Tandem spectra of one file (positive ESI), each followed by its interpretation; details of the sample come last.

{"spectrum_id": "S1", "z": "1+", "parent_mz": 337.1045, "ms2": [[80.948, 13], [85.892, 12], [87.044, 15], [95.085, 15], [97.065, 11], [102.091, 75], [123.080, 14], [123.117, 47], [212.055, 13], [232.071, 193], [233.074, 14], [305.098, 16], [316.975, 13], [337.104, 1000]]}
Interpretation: [M+Na]+ of C18H18O5, probably Diethylene glycol dibenzoate, O=C(OCCOCCOC(=O)c1ccccc1)c1ccccc1. Another ion of the same compound would help confirm this. tR 2.0 min.

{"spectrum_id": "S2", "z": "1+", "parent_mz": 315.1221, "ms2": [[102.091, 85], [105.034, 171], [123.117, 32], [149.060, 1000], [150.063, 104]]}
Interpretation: [M+H]+ of C18H18O5, probably Diethylene glycol dibenzoate, O=C(OCCOCCOC(=O)c1ccccc1)c1ccccc1. tR 2.0 min.
Ranked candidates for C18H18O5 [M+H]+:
- 0.84 Diethylene glycol dibenzoate, O=C(OCCOCCOC(=O)c1ccccc1)c1ccccc1
- 0.16 none of these

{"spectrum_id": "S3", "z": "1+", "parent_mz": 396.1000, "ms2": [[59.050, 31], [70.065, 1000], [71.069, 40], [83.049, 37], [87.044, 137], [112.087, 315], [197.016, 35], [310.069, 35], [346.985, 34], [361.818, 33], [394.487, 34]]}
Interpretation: Low-mass fragments fit 87.044 C4H7O2+, 70.065 C4H8N+. tR 2.0 min.

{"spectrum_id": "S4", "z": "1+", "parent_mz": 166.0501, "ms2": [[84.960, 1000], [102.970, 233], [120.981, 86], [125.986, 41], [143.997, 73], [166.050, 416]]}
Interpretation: Reads as calcium adduct ion (CaC2H12N3O3+). tR 2.0 min.

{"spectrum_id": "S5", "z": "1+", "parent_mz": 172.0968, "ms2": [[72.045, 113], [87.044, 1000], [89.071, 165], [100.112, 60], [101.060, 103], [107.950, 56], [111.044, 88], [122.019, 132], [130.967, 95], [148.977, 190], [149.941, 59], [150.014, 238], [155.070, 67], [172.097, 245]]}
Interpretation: Tentative composition C8H14NO3+. tR 2.0 min.

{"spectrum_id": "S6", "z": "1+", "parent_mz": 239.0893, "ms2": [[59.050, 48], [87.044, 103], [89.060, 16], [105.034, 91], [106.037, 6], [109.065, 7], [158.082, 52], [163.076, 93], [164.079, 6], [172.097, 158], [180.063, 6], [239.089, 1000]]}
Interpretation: Ion formula C10H16NaO5+; adduct and structure open. Another ion of the same compound would help confirm this. tR 2.0 min.

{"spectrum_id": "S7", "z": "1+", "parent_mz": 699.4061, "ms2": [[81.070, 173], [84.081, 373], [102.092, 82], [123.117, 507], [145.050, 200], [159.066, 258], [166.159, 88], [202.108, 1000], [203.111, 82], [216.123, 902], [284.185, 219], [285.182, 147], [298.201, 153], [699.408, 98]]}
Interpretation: Low-mass fragments fit 123.117 C9H15+, 84.081 C5H10N+, 81.070 C6H9+. tR 2.0 min.

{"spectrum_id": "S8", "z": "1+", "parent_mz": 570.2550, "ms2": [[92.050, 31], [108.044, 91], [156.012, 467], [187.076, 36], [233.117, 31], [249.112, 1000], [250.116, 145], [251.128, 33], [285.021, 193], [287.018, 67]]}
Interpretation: C27H40NO12+; most likely C27H36O12 as [M+NH4]+. No structure assigned. Class: Lignan glycosides. tR 2.1 min.
Ranked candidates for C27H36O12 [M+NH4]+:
- 0.30 Lyoniside, COc1cc(C2c3c(cc(OC)c(O)c3OC)CC(CO)C2COC2OCC(O)C(O)C2O)cc(OC)c1O
- 0.70 none of these

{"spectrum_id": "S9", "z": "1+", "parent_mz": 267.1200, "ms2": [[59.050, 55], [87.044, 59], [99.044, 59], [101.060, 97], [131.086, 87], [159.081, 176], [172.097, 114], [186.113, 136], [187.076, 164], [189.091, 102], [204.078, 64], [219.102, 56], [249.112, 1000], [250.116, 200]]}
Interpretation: Tentative composition C12H20NaO5+. Another ion of the same compound would help confirm this. tR 2.1 min.

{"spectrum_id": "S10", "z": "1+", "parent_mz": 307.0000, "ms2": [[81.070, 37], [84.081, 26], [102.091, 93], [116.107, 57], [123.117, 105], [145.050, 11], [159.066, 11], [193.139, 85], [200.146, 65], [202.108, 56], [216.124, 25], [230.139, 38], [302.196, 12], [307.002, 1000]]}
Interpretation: Low-mass fragments fit 84.081 C5H10N+, 81.070 C6H9+. tR 2.1 min.

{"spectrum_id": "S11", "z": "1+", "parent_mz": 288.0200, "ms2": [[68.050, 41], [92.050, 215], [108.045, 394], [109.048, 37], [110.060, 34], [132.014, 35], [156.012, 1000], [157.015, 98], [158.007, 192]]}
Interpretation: Tentatively Cc1onc(NS(=O)(=O)c2ccc(N)cc2)c1Cl (C10H10ClN3O3S, [M+H]+). tR 2.1 min.
Ranked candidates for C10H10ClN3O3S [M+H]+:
- 0.67 Cc1onc(NS(=O)(=O)c2ccc(N)cc2)c1Cl
- 0.33 none of these

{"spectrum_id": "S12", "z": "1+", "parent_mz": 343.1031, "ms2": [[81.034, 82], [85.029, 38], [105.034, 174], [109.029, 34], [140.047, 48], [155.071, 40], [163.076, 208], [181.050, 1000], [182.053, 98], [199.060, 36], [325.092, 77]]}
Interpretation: Mass differences fit C6H10O5 to 181.050. [M+H-H2O]+ of C15H20O10; a weak lead is COc1cc(C(=O)OCC2OC(O)C(O)C(O)C2O)cc(OC)c1O or something close to it. Class: Tannins. tR 2.1 min.
Ranked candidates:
- 0.55 COc1cc(C(=O)OCC2OC(O)C(O)C(O)C2O)cc(OC)c1O as [M+H-H2O]+
- 0.09 Benzoic acid + 1O, 2MeO, O-Hex, COc1cc(C(=O)OC2OC(CO)C(O)C(O)C2O)cc(OC)c1O as [M+H-H2O]+
- 0.03 COc1cc2cc(OC)c1OC1OC(COC2=O)C(O)C(O)C1O as [M+H]+
- 0.33 none of these

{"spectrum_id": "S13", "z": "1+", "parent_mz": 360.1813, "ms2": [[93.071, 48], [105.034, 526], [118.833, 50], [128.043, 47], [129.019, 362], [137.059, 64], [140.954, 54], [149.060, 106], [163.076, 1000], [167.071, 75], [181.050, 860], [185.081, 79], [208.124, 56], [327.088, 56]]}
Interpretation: Fragments: 181.050 C9H9O4+, 163.076 C10H11O2+. C20H26NO5+; most likely C20H22O5 as [M+NH4]+. No structure assigned. tR 2.1 min.
Ranked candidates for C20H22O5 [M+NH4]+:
- 0.09 Di(propylene glycol) dibenzoate, CC(COCC(C)OC(=O)c1ccccc1)OC(=O)c1ccccc1
- 0.04 2-(2-benzoyloxypropoxy)propyl benzoate, CC(COC(=O)c1ccccc1)OCC(C)OC(=O)c1ccccc1
- 0.04 3-(3-benzoyloxypropoxy)propyl benzoate, O=C(OCCCOCCCOC(=O)c1ccccc1)c1ccccc1
- 0.83 none of these

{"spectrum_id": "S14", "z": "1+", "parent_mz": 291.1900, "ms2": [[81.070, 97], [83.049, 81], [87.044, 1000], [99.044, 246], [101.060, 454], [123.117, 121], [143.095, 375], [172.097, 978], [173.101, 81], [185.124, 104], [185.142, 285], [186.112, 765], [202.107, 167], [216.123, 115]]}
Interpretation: Low-mass fragments fit 123.117 C9H15+, 87.044 C4H7O2+, 81.070 C6H9+. Ranked ion formulas (unconfirmed): C13H27N2O5+ (score 0.22, explains 84%). tR 2.1 min.

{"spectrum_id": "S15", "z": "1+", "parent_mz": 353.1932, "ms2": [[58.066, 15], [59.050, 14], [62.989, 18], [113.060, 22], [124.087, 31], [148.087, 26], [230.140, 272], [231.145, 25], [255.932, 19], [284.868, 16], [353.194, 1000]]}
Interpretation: Tentative composition C17H30NaO6+. This scan alone may not settle the call. tR 2.1 min.

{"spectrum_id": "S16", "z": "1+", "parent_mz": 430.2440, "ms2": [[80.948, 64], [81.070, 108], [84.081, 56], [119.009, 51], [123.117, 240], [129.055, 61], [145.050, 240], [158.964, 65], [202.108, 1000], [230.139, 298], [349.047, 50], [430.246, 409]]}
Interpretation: C21H36NO8+; most likely C21H35NO8 as [M+H]+. No structure assigned. tR 2.1 min.
Ranked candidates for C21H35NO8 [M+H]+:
- 0.20 CCOC(=O)CCC(=O)OCCN1C(C)(C)CC(OC(=O)CCC(=O)O)CC1(C)C (in silico)
- 0.80 none of these

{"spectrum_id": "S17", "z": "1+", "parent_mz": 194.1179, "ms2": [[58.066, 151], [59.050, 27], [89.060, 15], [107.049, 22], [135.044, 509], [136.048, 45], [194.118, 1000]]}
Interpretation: Mass differences fit C3H9N to 135.044. [M]+ of C11H16NO2; a weak lead is (4-carboxyphenyl)methyl-trimethylazanium, C[N+](C)(C)Cc1ccc(C(=O)O)cc1 or something close to it. tR 2.1 min.
Ranked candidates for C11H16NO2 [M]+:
- 0.40 (4-carboxyphenyl)methyl-trimethylazanium, C[N+](C)(C)Cc1ccc(C(=O)O)cc1
- 0.06 (3-carboxyphenyl)methyl-trimethylazanium, C[N+](C)(C)Cc1cccc(C(=O)O)c1
- 0.54 none of these

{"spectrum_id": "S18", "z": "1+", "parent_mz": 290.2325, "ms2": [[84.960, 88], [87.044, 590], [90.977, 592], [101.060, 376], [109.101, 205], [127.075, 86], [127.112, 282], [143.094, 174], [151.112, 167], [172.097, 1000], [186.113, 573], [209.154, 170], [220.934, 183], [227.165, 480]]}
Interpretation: C15H32NO4+; most likely C15H28O4 as [M+NH4]+. No structure assigned. This scan alone may not settle the call. tR 2.1 min.

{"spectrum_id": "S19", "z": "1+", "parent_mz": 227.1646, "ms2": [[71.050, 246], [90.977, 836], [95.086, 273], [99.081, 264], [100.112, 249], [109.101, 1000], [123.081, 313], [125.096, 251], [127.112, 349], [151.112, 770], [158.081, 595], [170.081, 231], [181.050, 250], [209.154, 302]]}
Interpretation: Mass differences fit H2O to 209.154. Tentative composition C13H23O3+. tR 2.1 min.

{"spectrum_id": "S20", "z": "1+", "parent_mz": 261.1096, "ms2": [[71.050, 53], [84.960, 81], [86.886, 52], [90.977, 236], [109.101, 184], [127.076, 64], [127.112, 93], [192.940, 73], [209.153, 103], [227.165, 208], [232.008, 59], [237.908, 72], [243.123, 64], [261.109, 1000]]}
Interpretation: Tentative composition C13H18NaO4+. Another ion of the same compound would help confirm this. tR 2.1 min.

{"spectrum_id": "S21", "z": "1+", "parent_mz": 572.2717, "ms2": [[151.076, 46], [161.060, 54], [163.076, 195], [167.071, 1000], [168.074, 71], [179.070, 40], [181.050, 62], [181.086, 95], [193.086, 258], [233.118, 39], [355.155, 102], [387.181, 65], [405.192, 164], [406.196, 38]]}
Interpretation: Peaks explained: 193.086 C11H13O3+, 167.071 C9H11O3+. [M+NH4]+ of C27H38O12; a weak lead is Ssioriside, COc1cc(CC(CO)C(COC2OCC(O)C(O)C2O)Cc2cc(OC)c(O)c(OC)c2)cc(OC)c1O or something close to it. tR 2.2 min.
Ranked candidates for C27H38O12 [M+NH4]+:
- 0.69 Ssioriside, COc1cc(CC(CO)C(COC2OCC(O)C(O)C2O)Cc2cc(OC)c(O)c(OC)c2)cc(OC)c1O
- 0.31 none of these

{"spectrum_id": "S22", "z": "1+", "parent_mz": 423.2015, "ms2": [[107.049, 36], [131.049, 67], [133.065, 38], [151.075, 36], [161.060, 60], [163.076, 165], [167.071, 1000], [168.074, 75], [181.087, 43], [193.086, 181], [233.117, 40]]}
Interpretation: Tentatively 5,5'-Dimethoxysecoisolariciresinol, COc1cc(CC(CO)C(CO)Cc2cc(OC)c(O)c(OC)c2)cc(OC)c1O (C22H30O8, [M+H]+). tR 2.2 min.
Ranked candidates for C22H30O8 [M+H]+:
- 0.55 5,5'-Dimethoxysecoisolariciresinol, COc1cc(CC(CO)C(CO)Cc2cc(OC)c(O)c(OC)c2)cc(OC)c1O
- 0.04 COc1cc(CC(O)C(O)CC(O)CCc2cc(OC)c(O)c(OC)c2)ccc1O
- 0.41 none of these

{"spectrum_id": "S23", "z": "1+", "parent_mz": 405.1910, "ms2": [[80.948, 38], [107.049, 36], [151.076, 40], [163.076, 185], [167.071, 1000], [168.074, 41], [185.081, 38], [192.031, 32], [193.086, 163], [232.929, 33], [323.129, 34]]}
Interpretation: C22H29O7+; most likely C22H28O7 as [M+H]+. No structure assigned. tR 2.2 min.
Ranked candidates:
- 0.30 COc1cc(CCC(=O)CC(O)CCc2cc(OC)c(O)c(OC)c2)ccc1O as [M+H]+
- 0.09 COc1cc(CCC2CC(O)CC(c3cc(OC)c(O)c(OC)c3)O2)ccc1O as [M+H]+
- 0.04 5,5'-Dimethoxysecoisolariciresinol, COc1cc(CC(CO)C(CO)Cc2cc(OC)c(O)c(OC)c2)cc(OC)c1O as [M+H-H2O]+
- 0.57 none of these

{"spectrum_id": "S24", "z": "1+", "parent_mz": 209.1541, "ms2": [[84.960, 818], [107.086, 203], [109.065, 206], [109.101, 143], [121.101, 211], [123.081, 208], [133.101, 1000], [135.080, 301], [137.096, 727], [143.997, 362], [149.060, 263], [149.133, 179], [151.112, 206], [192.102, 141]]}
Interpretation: Mass differences fit C2H4O2 to 149.133. C13H21O2+; most likely C13H20O2 as [M+H]+. No structure assigned. tR 2.2 min.
Ranked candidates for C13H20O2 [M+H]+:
- 0.05 CC(=O)C=CC12OC1(C)CCCC2(C)C
- 0.05 CC(=O)C=CC1C(C)=CC(O)CC1(C)C
- 0.90 none of these

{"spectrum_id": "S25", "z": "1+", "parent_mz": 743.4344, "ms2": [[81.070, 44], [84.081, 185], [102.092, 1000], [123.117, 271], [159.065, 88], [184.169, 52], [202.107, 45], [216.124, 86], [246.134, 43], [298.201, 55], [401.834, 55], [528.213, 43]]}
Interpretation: Low-mass fragments fit 123.117 C9H15+, 84.081 C5H10N+. tR 2.2 min.

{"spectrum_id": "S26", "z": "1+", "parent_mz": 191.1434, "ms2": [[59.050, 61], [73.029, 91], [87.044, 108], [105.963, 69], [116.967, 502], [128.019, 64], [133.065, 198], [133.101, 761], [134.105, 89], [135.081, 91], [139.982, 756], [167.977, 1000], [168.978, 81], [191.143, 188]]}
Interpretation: Ion formula C13H19O+; adduct and structure open. This scan alone may not settle the call. Much of the strong signal is not assigned to this ion. tR 2.2 min.

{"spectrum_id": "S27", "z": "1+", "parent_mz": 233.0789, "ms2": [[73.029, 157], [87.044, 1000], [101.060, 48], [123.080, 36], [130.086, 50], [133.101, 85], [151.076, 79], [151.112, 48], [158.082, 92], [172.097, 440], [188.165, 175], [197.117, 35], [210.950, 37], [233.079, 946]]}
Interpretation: Tentatively 2-(2-Hydroxyethoxy)ethyl benzoate, O=C(OCCOCCO)c1ccccc1 (C11H14O4, [M+Na]+). Class: Benzene and substituted derivatives. Another ion of the same compound would help confirm this. tR 2.2 min.

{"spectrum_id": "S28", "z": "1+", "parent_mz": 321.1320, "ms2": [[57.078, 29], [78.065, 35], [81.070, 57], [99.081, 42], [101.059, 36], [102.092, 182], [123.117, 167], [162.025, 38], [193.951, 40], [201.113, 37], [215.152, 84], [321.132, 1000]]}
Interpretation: Tentative composition C15H22NaO6+. This scan alone may not settle the call. tR 2.2 min.

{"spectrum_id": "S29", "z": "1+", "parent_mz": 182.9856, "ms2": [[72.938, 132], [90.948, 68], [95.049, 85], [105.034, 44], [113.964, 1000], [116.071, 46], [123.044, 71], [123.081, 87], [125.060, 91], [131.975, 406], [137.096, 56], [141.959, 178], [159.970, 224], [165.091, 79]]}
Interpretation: Reads as iron adduct ion (FeC5H7N2O2+). This scan alone may not settle the call. tR 2.2 min.

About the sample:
Acquired on: Q Exactive
Study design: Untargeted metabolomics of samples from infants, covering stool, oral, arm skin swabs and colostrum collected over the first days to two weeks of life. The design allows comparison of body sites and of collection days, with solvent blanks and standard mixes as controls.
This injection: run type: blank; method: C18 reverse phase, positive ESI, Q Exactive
Tags: SEED, untargeted metabolomics, fecal
